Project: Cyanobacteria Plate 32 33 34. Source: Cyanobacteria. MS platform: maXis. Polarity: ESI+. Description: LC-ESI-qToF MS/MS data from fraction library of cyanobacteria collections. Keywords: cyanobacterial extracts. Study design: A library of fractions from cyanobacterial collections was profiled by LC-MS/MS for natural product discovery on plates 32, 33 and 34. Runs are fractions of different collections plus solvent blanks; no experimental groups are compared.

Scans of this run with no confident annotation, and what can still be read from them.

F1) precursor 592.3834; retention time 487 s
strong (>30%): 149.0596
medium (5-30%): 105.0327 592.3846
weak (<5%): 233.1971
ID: Ion formula probably C33H54NO8+.
Assigned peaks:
592.3846 C33H54NO8+ precursor
149.0596 C9H9O2+
105.0327 C7H5O+

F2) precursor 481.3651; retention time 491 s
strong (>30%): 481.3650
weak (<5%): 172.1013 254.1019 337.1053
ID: The ion is C30H50NaO3+. This ion alone may not settle the call.

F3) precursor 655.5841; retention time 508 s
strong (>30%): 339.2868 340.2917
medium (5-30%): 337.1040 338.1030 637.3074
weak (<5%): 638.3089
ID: Ion formula probably C38H80NaO6+. A better scan would help confirm this.

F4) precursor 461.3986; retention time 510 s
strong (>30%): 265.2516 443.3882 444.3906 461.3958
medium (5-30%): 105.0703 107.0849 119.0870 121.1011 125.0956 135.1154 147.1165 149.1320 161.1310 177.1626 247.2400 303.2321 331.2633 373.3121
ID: Ion C30H53O3+, likely [M+H]+ of C30H52O3; structure open.
Assigned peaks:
461.3958 C30H53O3+ precursor
443.3882 C30H51O2+ (loss of H2O)
373.3121 C25H41O2+ (loss of C5H12O)
331.2633 C22H35O2+
303.2321 C20H31O2+
265.2516 C18H33O+
177.1626 C13H21+
149.1320 C11H17+
147.1165 C11H15+
125.0956 C8H13O+
121.1011 C9H13+
107.0849 C8H11+
105.0703 C8H9+
